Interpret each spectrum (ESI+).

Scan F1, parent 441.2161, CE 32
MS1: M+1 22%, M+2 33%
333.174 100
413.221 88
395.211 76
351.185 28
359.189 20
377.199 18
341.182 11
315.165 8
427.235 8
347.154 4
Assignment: Neutral losses: CO to 413.221, CH2O2 to 395.211, CH2O2 + H2O to 377.199. Ranked ion formulas (unconfirmed): C22H34ClN2O5+, score 0.16; C20H33N4O5S+, score 0.12. Eluted at 12.5 min.

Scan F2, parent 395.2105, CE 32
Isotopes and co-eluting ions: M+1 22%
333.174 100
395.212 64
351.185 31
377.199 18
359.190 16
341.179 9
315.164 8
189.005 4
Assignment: Neutral losses: H2O to 377.199, 2 H2O to 359.190. Eluted at 12.5 min.

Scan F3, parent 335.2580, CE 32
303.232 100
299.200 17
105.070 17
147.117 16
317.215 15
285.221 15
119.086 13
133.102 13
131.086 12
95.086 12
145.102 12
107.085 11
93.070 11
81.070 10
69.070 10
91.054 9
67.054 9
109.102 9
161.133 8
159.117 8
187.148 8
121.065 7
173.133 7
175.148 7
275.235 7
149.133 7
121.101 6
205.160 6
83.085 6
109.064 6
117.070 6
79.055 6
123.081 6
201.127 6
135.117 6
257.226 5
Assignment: Neutral losses: CH4O to 303.232. Ranked ion formulas (unconfirmed): C21H35O3+, score 0.85. Assuming C21H35O3+: fragment formulas: 303.232 C20H31O2+, 285.221 C20H29O+, 257.226 C19H29+, 187.148 C14H19+, 175.148 C13H19+, 173.133 C13H17+, 161.133 C12H17+, 159.117 C12H15+, 149.133 C11H17+, 147.117 C11H15+, 135.117 C10H15+, 133.102 C10H13+, 131.086 C10H11+, 123.081 C8H11O+, 121.101 C9H13+, 121.065 C8H9O+, 119.086 C9H11+, 117.070 C9H9+, 109.102 C8H13+, 109.064 C7H9O+, 107.085 C8H11+, 105.070 C8H9+, 95.086 C7H11+, 93.070 C7H9+, 91.054 C7H7+, 83.085 C6H11+, 81.070 C6H9+, 79.055 C6H7+, 69.070 C5H9+, 67.054 C5H7+. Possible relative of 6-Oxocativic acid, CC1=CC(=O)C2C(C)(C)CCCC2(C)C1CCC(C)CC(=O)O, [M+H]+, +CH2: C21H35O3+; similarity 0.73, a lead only. The spectrum may be mixed. Eluted at 12.5 min.

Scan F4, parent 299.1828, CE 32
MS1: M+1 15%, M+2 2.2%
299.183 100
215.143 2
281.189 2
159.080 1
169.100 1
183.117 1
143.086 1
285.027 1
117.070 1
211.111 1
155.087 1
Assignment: Best ion formula, uncertain: C20H25O2+. The selected precursor is its M+2 isotope peak. Eluted at 12.5 min.

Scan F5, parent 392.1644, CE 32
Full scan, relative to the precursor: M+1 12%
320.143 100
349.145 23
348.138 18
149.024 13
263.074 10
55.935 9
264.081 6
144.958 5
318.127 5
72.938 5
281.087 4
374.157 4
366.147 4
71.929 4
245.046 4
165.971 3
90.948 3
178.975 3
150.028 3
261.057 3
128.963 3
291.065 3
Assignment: Ranked ion formulas (unconfirmed): C19H26N3O4S+, score 0.17. Eluted at 12.5 min.

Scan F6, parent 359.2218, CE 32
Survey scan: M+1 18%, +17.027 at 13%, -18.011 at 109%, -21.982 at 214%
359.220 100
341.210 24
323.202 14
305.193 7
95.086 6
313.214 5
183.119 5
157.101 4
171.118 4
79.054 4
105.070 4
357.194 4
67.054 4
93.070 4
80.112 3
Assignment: [M+H]+ of C22H30O4; a weak lead is Canrenoic acid, CC12CCC(=O)C=C1C=CC1C2CCC2(C)C1CCC2(O)CCC(=O)O or something close to it. Eluted at 12.5 min.
Fragment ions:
- 67.054 C5H7+
- 79.054 C6H7+
- 93.070 C7H9+
- 95.086 C7H11+
- 105.070 C8H9+
- 157.101 C12H13+
- 171.118 C13H15+
- 341.210 C22H29O3+ (loss of H2O)
- 359.220 precursor
Structure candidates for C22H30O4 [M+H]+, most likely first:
- Canrenoic acid, CC12CCC(=O)C=C1C=CC1C2CCC2(C)C1CCC2(O)CCC(=O)O, p=22%
- CC12CCC(=O)CC1C(=O)CC1C2CCC2(C)C1CCC21CCC(=O)O1, p=4%
- not listed, p=74%

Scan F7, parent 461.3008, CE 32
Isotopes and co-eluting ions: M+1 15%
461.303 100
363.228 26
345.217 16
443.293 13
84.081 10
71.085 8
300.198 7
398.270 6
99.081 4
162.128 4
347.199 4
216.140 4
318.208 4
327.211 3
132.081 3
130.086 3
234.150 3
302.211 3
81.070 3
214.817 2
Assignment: Best ion formula, uncertain: C26H41N2O5+. Eluted at 12.5 min.
Fragment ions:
- 71.085 C5H11+
- 81.070 C6H9+
- 84.081 C5H10N+
- 99.081 C6H11O+
- 130.086 C6H12NO2+
- 132.081 C9H10N+
- 162.128 C11H16N+
- 302.211 C19H28NO2+
- 327.211 C25H27+
- 345.217 C20H29N2O3+
- 363.228 C20H31N2O4+ (loss of C6H10O)
- 398.270 C25H36NO3+ (loss of CH5NO2)
- 461.303 precursor

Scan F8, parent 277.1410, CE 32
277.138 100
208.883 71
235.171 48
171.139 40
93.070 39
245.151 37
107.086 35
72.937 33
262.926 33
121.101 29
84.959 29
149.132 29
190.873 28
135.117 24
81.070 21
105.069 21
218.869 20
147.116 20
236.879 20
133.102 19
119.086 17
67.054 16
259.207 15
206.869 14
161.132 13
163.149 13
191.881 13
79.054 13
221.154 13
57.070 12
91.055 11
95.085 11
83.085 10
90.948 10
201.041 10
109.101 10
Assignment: By mass alone: 161.132 C12H17+, 149.132 C11H17+, 135.117 C10H15+, 121.101 C9H13+, 119.086 C9H11+, 109.101 C8H13+, 107.086 C8H11+, 95.085 C7H11+, 93.070 C7H9+, 91.055 C7H7+, 83.085 C6H11+, 81.070 C6H9+, 79.054 C6H7+, 67.054 C5H7+, 57.070 C4H9+. The spectrum may be mixed. Eluted at 12.5 min.

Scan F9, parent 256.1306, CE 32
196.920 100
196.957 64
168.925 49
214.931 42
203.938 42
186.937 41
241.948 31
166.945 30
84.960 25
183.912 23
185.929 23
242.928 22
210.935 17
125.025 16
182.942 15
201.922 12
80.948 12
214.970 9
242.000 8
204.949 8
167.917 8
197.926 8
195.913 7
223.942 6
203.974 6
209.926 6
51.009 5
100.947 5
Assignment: Likely inorganic or metal-containing ion. The spectrum may be mixed. Eluted at 12.5 min.

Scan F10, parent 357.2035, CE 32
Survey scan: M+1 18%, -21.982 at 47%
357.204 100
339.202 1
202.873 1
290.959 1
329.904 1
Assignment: Best ion formula, uncertain: C20H30NaO4+. A better scan would help confirm this. Eluted at 12.6 min.

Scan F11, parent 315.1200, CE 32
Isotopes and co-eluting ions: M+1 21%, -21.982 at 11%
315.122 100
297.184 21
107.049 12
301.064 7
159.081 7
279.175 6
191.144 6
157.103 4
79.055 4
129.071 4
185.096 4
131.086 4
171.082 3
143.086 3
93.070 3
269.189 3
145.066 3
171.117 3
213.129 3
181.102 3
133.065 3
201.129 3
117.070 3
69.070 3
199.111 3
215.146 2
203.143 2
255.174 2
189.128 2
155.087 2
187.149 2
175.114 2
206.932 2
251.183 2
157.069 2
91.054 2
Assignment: By mass alone: 171.117 C13H15+, 131.086 C10H11+, 117.070 C9H9+, 107.049 C7H7O+, 93.070 C7H9+, 91.054 C7H7+, 79.055 C6H7+, 69.070 C5H9+. Eluted at 12.6 min.

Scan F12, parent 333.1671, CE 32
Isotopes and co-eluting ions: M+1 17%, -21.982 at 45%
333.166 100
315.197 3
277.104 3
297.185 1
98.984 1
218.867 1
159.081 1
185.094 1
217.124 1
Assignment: Best ion formula, uncertain: C17H26NaO5+. Eluted at 12.6 min.

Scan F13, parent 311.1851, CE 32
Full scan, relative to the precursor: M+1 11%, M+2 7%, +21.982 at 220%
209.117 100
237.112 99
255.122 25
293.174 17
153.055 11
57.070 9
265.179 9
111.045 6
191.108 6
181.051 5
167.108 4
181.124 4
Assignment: Ion C17H27O5+, likely [M+H]+ of C17H26O5; structure open. Eluted at 12.6 min.
Fragment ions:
- 57.070 C4H9+
- 111.045 C6H7O2+
- 153.055 C8H9O3+
- 209.117 C12H17O3+
- 237.112 C13H17O4+ (loss of C4H10O)
- 255.122 C13H19O5+ (loss of C4H8)
- 293.174 C17H25O4+ (loss of H2O)

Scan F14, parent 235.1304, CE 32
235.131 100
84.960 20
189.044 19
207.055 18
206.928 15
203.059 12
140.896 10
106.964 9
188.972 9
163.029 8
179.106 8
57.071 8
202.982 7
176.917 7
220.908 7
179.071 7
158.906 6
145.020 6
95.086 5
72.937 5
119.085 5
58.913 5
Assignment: Best ion formula, uncertain: C12H20NaO3+. The call may need more than this one scan. The spectrum may be mixed. Eluted at 12.6 min.

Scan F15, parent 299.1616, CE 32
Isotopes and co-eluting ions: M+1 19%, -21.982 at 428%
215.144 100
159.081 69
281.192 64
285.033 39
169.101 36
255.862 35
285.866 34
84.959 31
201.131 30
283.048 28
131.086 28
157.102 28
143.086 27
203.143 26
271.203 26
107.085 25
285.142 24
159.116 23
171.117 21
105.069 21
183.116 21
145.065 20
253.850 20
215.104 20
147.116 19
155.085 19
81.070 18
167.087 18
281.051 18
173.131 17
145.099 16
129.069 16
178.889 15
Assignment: Best ion formula, uncertain: C17H24NaO3+. Eluted at 12.6 min.

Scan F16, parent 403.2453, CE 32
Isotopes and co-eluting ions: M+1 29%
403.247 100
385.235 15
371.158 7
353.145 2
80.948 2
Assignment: Ion C22H36NaO5+, likely [M+Na]+ of C22H36O5; structure open. Eluted at 12.6 min.
Fragment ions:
- 385.235 C22H34NaO4+ (loss of H2O)
- 403.247 precursor
Structure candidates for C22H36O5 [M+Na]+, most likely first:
- Limaprost, CCCCC(C)CC(O)C=CC1C(O)CC(=O)C1CCCCC=CC(=O)O, p=36%
- CCCCCC(O)C=CC1C(CC=CCCCC(=O)O)C(=O)C(C)(C)C1O, p=7%
- 20-ethyl Prostaglandin E2, CCCCCCCC(O)C=CC1C(O)CC(=O)C1CC=CCCCC(=O)O, p=3%
- not listed, p=54%

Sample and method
Instrument: Thermo Q Exactive HF-X Orbitrap
Run type: pooled QC
Sample: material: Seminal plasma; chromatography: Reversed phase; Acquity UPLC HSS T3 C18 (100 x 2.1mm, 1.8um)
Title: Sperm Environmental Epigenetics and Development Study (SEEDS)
